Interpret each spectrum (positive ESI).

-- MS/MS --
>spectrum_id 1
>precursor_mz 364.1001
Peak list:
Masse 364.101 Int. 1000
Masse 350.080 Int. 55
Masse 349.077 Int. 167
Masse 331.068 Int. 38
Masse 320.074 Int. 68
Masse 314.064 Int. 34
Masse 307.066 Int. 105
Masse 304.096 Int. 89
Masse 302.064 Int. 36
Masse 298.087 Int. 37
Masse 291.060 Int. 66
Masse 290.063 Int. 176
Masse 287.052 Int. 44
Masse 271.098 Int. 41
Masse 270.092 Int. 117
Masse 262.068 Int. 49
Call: Ion formula probably C21H18NO3S+. Confidence 0.63. tR 8.7 min.
Peaks:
  262.068 C17H12NS+ loss of C4H6O3
  270.092 C19H12NO+ loss of C2H6O2S
  287.052 C19H11OS+ loss of C2H7NO2
  290.063 C18H12NOS+ loss of C3H6O2
  298.087 C20H12NO2+ loss of CH6OS
  302.064 C19H12NOS+ loss of C2H6O2
  304.096 C19H14NO3+ loss of C2H4S
  307.066 C18H13NO2S+•
  314.064 C20H12NOS+ loss of CH6O2
  320.074 C19H14NO2S+ loss of C2H4O
  349.077 C20H15NO3S+•
  364.101 precursor

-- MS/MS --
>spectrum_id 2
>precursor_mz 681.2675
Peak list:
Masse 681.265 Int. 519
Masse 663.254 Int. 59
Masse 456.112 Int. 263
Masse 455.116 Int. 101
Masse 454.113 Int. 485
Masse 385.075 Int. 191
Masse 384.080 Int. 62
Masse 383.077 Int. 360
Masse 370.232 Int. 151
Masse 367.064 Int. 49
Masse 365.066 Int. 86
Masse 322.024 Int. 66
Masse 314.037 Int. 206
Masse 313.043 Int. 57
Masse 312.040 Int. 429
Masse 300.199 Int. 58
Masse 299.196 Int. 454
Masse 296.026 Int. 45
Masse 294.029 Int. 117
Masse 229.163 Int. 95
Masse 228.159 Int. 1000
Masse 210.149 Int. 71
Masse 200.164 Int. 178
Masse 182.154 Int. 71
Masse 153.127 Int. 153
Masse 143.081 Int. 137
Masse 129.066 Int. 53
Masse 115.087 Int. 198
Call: Low-mass fragments fit 153.127 C10H17O+, 143.081 C6H11N2O2+, 129.066 C5H9N2O2+, 115.087 C5H11N2O+. tR 8.6 min.

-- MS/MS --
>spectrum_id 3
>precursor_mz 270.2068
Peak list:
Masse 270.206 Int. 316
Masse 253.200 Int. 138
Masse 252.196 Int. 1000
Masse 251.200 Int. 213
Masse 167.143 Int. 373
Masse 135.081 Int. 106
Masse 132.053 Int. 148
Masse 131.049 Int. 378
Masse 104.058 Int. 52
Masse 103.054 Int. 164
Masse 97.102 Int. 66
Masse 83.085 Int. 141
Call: C15H28NO3+; most likely C15H27NO3 as [M+H]+. No structure assigned. Confidence 0.71. tR 8.6 min.
Peaks:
  83.085 C6H11+ loss of C9H17NO3
  97.102 C7H13+ loss of C8H15NO3
  103.054 C8H7+ loss of C7H21NO3
  131.049 C9H7O+ loss of C6H21NO2
  135.081 C9H11O+ loss of C6H17NO2
  167.143 C11H19O+ loss of C4H9NO2
  252.196 C15H26NO2+ loss of H2O
  270.206 precursor

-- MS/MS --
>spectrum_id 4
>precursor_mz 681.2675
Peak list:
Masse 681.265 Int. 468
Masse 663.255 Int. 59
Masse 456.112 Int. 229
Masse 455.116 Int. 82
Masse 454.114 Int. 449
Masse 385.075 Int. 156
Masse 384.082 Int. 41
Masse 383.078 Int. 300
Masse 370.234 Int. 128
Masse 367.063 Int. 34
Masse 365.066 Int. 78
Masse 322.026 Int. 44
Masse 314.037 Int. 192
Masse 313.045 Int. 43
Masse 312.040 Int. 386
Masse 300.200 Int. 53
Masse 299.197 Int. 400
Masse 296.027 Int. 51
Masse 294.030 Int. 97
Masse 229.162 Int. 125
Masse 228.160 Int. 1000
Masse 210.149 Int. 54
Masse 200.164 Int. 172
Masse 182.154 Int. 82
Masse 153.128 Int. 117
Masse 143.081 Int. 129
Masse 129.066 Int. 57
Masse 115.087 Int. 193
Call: Low-mass fragments fit 153.128 C10H17O+, 143.081 C6H11N2O2+, 129.066 C5H9N2O2+, 115.087 C5H11N2O+. tR 8.5 min.

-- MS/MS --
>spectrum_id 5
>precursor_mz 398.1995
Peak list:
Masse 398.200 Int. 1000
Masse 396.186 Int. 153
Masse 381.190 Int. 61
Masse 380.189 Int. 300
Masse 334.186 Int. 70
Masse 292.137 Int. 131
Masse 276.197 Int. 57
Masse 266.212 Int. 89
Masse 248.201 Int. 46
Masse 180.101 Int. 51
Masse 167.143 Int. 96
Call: C20H32NO5S+; most likely C20H31NO5S as [M+H]+. No structure assigned. Confidence 0.85. tR 8.5 min.
Peaks:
  167.143 C11H19O+
  180.101 C10H14NO2+
  248.201 C16H26NO+ loss of C4H6O4S
  266.212 C16H28NO2+ loss of C4H4O3S
  276.197 C17H26NO2+ loss of C3H6O3S
  292.137 C16H22NO2S+ loss of C4H10O3
  380.189 C20H30NO4S+ loss of H2O
  398.200 precursor

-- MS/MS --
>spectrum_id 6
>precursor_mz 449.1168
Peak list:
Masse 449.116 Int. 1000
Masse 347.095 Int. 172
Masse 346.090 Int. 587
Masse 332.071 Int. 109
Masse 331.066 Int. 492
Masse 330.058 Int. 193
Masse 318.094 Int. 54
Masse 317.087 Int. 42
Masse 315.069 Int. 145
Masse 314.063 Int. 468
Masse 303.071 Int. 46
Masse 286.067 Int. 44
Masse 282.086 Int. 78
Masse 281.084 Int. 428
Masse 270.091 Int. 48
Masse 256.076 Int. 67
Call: Ion formula probably C24H21N2O5S+. Confidence 0.70. tR 8.8 min.
Peaks:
  256.076 C18H10NO+ loss of C6H11NO4S
  270.091 C19H12NO+ loss of C5H9NO4S
  286.067 C19H12NS+ loss of C5H9NO5
  314.063 C20H12NOS+ loss of C4H9NO4
  318.094 C20H16NOS+ loss of C4H5NO4
  330.058 C20H12NO2S+ loss of C4H9NO3
  331.066 C20H13NO2S+•
  346.090 C21H16NO2S+ loss of C3H5NO3
  449.116 precursor

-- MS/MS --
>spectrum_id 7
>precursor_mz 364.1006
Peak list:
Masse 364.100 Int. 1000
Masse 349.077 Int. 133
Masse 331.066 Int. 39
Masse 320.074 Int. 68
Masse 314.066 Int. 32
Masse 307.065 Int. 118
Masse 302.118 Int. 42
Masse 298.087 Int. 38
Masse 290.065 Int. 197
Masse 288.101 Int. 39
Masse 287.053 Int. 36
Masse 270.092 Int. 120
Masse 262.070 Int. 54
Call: Ion formula probably C21H18NO3S+. Confidence 0.63. tR 8.7 min.
Peaks:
  270.092 C19H12NO+ loss of C2H6O2S
  287.053 C19H11OS+ loss of C2H7NO2
  288.101 C19H14NO2+ loss of C2H4OS
  290.065 C18H12NOS+ loss of C3H6O2
  298.087 C20H12NO2+ loss of CH6OS
  302.118 C20H16NO2+ loss of CH2OS
  307.065 C18H13NO2S+•
  320.074 C19H14NO2S+ loss of C2H4O
  331.066 C20H13NO2S+•
  349.077 C20H15NO3S+•
  364.100 precursor

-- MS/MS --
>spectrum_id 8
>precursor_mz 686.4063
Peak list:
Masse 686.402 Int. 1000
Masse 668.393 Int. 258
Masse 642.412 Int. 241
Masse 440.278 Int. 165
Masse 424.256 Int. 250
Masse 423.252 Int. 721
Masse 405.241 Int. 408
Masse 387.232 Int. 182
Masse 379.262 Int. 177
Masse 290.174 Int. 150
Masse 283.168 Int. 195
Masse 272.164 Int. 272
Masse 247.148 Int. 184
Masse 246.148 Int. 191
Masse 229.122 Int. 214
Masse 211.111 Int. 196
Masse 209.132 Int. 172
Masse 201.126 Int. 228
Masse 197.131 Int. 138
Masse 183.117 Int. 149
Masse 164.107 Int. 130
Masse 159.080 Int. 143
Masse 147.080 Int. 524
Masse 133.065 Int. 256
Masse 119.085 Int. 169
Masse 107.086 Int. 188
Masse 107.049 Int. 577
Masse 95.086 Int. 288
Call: Candidate ion formulas, none certain: C42H56NO7+ (score 0.26, explains 95%). Low-mass fragments fit 164.107 C10H14NO+, 119.085 C9H11+, 107.086 C8H11+, 107.049 C7H7O+, 95.086 C7H11+. tR 8.7 min.

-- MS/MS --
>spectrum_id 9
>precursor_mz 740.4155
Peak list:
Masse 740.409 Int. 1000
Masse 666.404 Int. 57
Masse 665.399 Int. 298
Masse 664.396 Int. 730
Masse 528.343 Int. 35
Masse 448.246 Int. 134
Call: Candidate ion formulas, none certain: C46H62NO3S2+ (score 0.38, explains 100%). tR 8.7 min.

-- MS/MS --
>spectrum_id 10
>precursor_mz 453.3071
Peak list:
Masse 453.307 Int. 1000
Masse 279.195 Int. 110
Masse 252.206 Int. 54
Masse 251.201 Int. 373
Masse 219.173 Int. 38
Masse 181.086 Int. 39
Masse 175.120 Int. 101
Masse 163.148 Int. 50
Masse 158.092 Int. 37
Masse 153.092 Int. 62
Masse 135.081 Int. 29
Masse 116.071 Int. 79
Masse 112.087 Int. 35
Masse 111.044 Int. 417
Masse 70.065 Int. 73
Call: Candidate ion formulas, none certain: C23H41N4O5+ (score 0.58, explains 94%). The first would be C23H40N4O5 as [M+H]+. If C23H41N4O5+: fragments: 279.195 C17H27O3+, 251.201 C16H27O2+, 219.173 C15H23O+, 181.086 C10H13O3+, 175.120 C6H15N4O2+, 163.148 C12H19+, 158.092 C6H12N3O2+, 153.092 C9H13O2+, 135.081 C9H11O+, 116.071 C5H10NO2+, 112.087 C5H10N3+, 111.044 C6H7O2+, 70.065 C4H8N+. tR 8.6 min.

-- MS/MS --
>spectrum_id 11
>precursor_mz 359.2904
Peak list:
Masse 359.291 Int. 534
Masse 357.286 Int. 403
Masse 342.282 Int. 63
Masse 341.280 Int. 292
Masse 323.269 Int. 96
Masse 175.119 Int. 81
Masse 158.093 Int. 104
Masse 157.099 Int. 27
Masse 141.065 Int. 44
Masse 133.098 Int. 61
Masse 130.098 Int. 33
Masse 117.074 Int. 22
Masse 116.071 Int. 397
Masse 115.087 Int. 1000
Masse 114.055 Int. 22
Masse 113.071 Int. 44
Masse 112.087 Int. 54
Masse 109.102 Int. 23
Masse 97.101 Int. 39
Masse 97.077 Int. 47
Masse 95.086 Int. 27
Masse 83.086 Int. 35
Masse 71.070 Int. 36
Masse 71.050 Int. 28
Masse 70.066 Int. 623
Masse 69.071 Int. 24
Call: Likely 3-hydroxytetradecanoyl ornithine, CCCCCCCCCCCC(O)CC(=O)NC(CCCN)C(=O)O or a close isomer (C19H38N2O4, [M+H]+). Confidence 0.87. tR 8.5 min.
Structure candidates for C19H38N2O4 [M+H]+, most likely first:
  3-hydroxytetradecanoyl ornithine, CCCCCCCCCCCC(O)CC(=O)NC(CCCN)C(=O)O, p=0.87
  something else, p=0.13
Peaks:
  70.066 C4H8N+
  97.077 C5H9N2+
  113.071 C5H9N2O+
  115.087 C5H11N2O+
  116.071 C5H10NO2+
  133.098 C5H13N2O2+
  141.065 C6H9N2O2+
  323.269 C19H35N2O2+ loss of 2 H2O
  341.280 C19H37N2O3+ loss of H2O

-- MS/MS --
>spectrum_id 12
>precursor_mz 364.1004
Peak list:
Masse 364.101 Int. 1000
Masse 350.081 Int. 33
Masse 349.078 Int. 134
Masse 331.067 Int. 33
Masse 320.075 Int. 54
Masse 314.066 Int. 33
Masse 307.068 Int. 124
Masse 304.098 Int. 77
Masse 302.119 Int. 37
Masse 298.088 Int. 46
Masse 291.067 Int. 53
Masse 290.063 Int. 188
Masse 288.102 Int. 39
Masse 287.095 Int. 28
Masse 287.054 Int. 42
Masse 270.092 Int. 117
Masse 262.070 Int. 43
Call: Ion formula probably C21H18NO3S+. Confidence 0.63. tR 8.7 min.
Peaks:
  270.092 C19H12NO+ loss of C2H6O2S
  287.054 C19H11OS+ loss of C2H7NO2
  287.095 C19H13NO2+•
  288.102 C19H14NO2+ loss of C2H4OS
  290.063 C18H12NOS+ loss of C3H6O2
  302.119 C20H16NO2+ loss of CH2OS
  304.098 C19H14NO3+ loss of C2H4S
  331.067 C20H13NO2S+•
  364.101 precursor

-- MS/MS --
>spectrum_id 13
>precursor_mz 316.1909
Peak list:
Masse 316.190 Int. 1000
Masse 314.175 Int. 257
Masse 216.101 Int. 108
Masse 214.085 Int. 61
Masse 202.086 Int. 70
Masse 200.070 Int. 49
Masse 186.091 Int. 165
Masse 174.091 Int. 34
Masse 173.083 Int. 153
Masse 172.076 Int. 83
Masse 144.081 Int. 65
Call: C19H26NO3+; most likely C19H25NO3 as [M+H]+. No structure assigned. Confidence 0.98. tR 8.7 min.
Peaks:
  144.081 C10H10N+ loss of C9H16O3
  172.076 C11H10NO+ loss of C8H16O2
  173.083 C11H11NO+•
  174.091 C11H12NO+ loss of C8H14O2
  186.091 C12H12NO+ loss of C7H14O2
  200.070 C12H10NO2+ loss of C7H16O
  202.086 C12H12NO2+ loss of C7H14O
  214.085 C13H12NO2+ loss of C6H14O
  216.101 C13H14NO2+ loss of C6H12O
  316.190 precursor

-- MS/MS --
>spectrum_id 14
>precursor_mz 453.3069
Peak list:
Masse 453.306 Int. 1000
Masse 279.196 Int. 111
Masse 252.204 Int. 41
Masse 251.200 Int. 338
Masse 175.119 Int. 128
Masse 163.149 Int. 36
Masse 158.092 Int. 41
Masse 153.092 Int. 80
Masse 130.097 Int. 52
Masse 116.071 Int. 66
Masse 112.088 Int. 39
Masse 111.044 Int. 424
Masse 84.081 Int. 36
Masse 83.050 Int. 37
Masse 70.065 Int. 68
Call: Candidate ion formulas, none certain: C23H41N4O5+ (score 0.54, explains 84%). The first would be C23H40N4O5 as [M+H]+. If C23H41N4O5+: fragments: 279.196 C17H27O3+, 251.200 C16H27O2+, 175.119 C6H15N4O2+, 163.149 C12H19+, 158.092 C6H12N3O2+, 130.097 C5H12N3O+, 116.071 C5H10NO2+, 111.044 C6H7O2+, 84.081 C5H10N+, 70.065 C4H8N+. tR 8.7 min.

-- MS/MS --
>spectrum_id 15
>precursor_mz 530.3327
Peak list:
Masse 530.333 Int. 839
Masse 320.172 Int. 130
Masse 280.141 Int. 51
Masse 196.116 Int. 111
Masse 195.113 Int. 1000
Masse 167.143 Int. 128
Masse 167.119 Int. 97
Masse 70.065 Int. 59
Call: Candidate ion formulas, none certain: C28H44N5O5+ (score 0.15, explains 100%). Low-mass fragments fit 167.143 C11H19O+, 167.119 C9H15N2O+, 70.065 C4H8N+. tR 8.5 min.

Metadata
Organism: Burkholderia
MS platform: impact
Preparation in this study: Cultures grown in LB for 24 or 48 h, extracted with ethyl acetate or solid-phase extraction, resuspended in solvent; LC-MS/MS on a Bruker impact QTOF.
Strain: Burkholderia multivorans CF-1
Time: 24 h
Extract: solid-phase extraction
Medium: LB
Study: Burkholderia trimethoprim LB
